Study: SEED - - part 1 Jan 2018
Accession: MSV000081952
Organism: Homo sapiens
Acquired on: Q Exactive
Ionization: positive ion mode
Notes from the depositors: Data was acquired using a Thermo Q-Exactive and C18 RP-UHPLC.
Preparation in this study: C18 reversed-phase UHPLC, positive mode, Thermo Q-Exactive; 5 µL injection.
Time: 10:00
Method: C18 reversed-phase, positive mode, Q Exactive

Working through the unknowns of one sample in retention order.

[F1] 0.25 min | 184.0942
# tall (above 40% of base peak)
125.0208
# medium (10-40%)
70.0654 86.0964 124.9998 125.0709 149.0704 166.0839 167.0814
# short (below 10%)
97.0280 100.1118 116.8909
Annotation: [M+Na]+ of C7H15NO3; best candidate, uncertain: Carnitine, C[N+](C)(C)CC(O)CC(=O)O. Estimated probability 0.65.
Candidates, with the chance of each: Carnitine, C[N+](C)(C)CC(O)CC(=O)O as [M+Na]+: 65% | C[N+](C)(C)C(CO)CC(=O)[O-] as [M+Na]+ (in silico): 3% | something else: 32%
Annotated peaks: m/z 70.0654 C4H8N+ | m/z 86.0964 C5H12N+ (loss of C2H3NaO3) | m/z 97.0280 C5H5O2+ (loss of C2H10NNaO) | m/z 100.1118 C6H14N+ (loss of CHNaO3) | m/z 125.0208 C4H6NaO3+ (loss of C3H9N) | m/z 166.0839 C7H13NNaO2+ (loss of H2O)

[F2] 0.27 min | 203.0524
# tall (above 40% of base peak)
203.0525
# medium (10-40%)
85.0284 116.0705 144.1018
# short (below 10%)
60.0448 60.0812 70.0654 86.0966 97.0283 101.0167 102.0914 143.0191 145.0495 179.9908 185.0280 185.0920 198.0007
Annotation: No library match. No confident formula. Low-mass fragments fit 60.0448 C2H6NO+.

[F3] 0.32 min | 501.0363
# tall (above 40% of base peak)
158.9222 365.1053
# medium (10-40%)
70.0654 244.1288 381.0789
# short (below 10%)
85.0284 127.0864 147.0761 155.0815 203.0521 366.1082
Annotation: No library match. No confident formula. Low-mass fragments fit 155.0815 C7H11N2O2+, 147.0761 C5H11N2O3+, 127.0864 C6H11N2O+, 85.0284 C4H5O2+, 70.0654 C4H8N+. Often a marker: 70.0654 (proline immonium); isomers are possible.

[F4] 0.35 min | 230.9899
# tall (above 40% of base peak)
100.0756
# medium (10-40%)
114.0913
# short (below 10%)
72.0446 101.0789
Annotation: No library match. No confident formula.

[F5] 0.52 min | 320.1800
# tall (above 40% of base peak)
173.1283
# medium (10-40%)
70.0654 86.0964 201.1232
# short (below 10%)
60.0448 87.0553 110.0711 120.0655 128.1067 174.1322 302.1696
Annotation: Likely formula C13H25N3O6 ([M+H]+, ion C13H26N3O6+). Likely class: Polypeptides. Estimated probability 0.96.
Candidates for C13H25N3O6 [M+H]+, with the chance of each: Ser-Ile-Thr, CCC(C)C(NC(=O)C(N)CO)C(=O)NC(C(=O)O)C(C)O: 30% | Ser-Leu-Thr, CC(C)CC(NC(=O)C(N)CO)C(=O)NC(C(=O)O)C(C)O: 7% | something else: 63%
Annotated peaks: m/z 60.0448 C2H6NO+ | m/z 70.0654 C4H8N+ | m/z 86.0964 C5H12N+ | m/z 87.0553 C3H7N2O+ | m/z 110.0711 C5H8N3+ | m/z 120.0655 C4H10NO3+ | m/z 128.1067 C7H14NO+ | m/z 173.1283 C8H17N2O2+ | m/z 201.1232 C9H17N2O3+ | m/z 302.1696 C13H24N3O5+ (loss of H2O)

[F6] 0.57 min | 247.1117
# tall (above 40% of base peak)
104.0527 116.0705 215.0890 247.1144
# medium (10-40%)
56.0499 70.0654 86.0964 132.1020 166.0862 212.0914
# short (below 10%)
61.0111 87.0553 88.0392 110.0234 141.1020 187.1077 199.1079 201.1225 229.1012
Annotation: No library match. No confident formula. Low-mass fragments fit 141.1020 C7H13N2O+, 132.1020 C6H14NO2+, 116.0705 C5H10NO2+, 88.0392 C3H6NO2+, 87.0553 C3H7N2O+, 86.0964 C5H12N+, 70.0654 C4H8N+, 56.0499 C3H6N+.

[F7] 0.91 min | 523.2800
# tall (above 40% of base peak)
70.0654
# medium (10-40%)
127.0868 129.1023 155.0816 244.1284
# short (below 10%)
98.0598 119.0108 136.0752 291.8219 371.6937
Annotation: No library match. No confident formula. Low-mass fragments fit 155.0816 C7H11N2O2+, 129.1023 C6H13N2O+, 127.0868 C6H11N2O+, 98.0598 C5H8NO+, 70.0654 C4H8N+. Often a marker: 70.0654 (proline immonium); isomers are possible.

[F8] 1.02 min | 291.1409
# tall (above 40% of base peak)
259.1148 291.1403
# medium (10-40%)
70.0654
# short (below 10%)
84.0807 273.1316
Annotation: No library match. No confident formula. Neutral losses: CH4O to 259.1148. Low-mass fragments fit 70.0654 C4H8N+. Often a marker: 70.0654 (proline immonium); isomers are possible.

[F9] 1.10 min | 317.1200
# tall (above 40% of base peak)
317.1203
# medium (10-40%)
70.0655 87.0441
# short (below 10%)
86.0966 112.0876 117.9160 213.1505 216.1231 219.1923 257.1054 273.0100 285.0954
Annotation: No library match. No confident formula. Low-mass fragments fit 87.0441 C4H7O2+, 86.0966 C5H12N+, 70.0655 C4H8N+. Often a marker: 86.0966 (leucine or isoleucine immonium), 70.0655 (proline immonium); isomers are possible.

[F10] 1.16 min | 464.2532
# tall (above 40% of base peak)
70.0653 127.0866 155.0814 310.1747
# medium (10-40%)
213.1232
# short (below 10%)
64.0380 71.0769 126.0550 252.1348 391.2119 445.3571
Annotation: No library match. Formula candidates: C27H34N3O4+, score 0.62. Top candidate: [M+H]+ of C27H33N3O4. If C27H34N3O4+: assigned ions: 310.1747 C15H24N3O4+, 252.1348 C12H18N3O3+, 213.1232 C10H17N2O3+, 155.0814 C7H11N2O2+, 127.0866 C6H11N2O+, 126.0550 C6H8NO2+, 70.0653 C4H8N+.

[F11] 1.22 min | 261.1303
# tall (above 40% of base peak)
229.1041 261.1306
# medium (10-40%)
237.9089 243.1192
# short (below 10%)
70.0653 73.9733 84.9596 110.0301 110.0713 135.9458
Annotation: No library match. No confident formula. Neutral losses: H2O to 243.1192, CH4O to 229.1041. Low-mass fragments fit 110.0713 C5H8N3+.

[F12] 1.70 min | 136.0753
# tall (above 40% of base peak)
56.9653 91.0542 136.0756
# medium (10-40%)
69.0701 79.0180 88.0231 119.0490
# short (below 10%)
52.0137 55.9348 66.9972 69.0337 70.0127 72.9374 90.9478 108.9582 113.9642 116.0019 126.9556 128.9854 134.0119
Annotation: Ion formula probably C8H10NO+. May be an in-source fragment. Estimated probability 0.88.
Annotated peaks: m/z 69.0337 C4H5O+ (loss of C4H5N) | m/z 69.0701 C5H9+ (loss of C3HNO) | m/z 79.0180 C5H3O+ (loss of C3H7N) | m/z 91.0542 C7H7+ (loss of CH3NO) | m/z 119.0490 C8H7O+ (loss of NH3) | m/z 136.0756 precursor

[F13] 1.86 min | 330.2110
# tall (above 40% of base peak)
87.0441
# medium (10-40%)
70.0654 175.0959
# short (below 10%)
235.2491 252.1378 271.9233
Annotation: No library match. No confident formula. Low-mass fragments fit 87.0441 C4H7O2+, 70.0654 C4H8N+. Often a marker: 70.0654 (proline immonium); isomers are possible.

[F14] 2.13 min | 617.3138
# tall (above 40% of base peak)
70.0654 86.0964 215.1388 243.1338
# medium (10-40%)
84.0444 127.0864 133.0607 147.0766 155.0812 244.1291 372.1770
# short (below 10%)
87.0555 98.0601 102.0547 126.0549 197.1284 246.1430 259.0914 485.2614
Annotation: Ion formula probably C26H45N6O11+. Estimated probability 0.51.
Annotated peaks: m/z 70.0654 C4H8N+ | m/z 84.0444 C4H6NO+ | m/z 86.0964 C5H12N+ | m/z 87.0555 C3H7N2O+ | m/z 98.0601 C5H8NO+ | m/z 102.0547 C4H8NO2+ | m/z 126.0549 C6H8NO2+ | m/z 127.0864 C6H11N2O+ | m/z 133.0607 C4H9N2O3+ | m/z 147.0766 C5H11N2O3+ | m/z 155.0812 C7H11N2O2+ | m/z 197.1284 C10H17N2O2+ | m/z 215.1388 C10H19N2O3+ | m/z 243.1338 C11H19N2O4+ | m/z 244.1291 C10H18N3O4+ | m/z 259.0914 C10H15N2O6+ | m/z 372.1770 C16H26N3O7+ | m/z 485.2614 C22H37N4O8+

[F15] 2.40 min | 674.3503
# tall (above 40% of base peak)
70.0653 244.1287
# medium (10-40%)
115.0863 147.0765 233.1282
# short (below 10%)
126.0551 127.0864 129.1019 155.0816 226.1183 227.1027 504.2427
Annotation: [M+H]+ of C32H47N7O9; a weak lead is CC(N)C(=O)NC(C(=O)N1CCCC1C(=O)NC(Cc1ccc(O)cc1)C(=O)N1CCCC1C(=O)NC(CCC(N)=O)C(=O)O)C(C)C or something close to it. Likely class: Carboxylic acids and derivatives. Estimated probability 0.53.
Candidates for C32H47N7O9 [M+H]+, with the chance of each: CC(N)C(=O)NC(C(=O)N1CCCC1C(=O)NC(Cc1ccc(O)cc1)C(=O)N1CCCC1C(=O)NC(CCC(N)=O)C(=O)O)C(C)C: 53% | something else: 47%
Annotated peaks: m/z 70.0653 C4H8N+ | m/z 115.0863 C5H11N2O+ | m/z 126.0551 C6H8NO2+ | m/z 127.0864 C6H11N2O+ | m/z 129.1019 C6H13N2O+ | m/z 147.0765 C5H11N2O3+ | m/z 155.0816 C7H11N2O2+ | m/z 226.1183 C10H16N3O3+ | m/z 233.1282 C13H17N2O2+ | m/z 244.1287 C10H18N3O4+
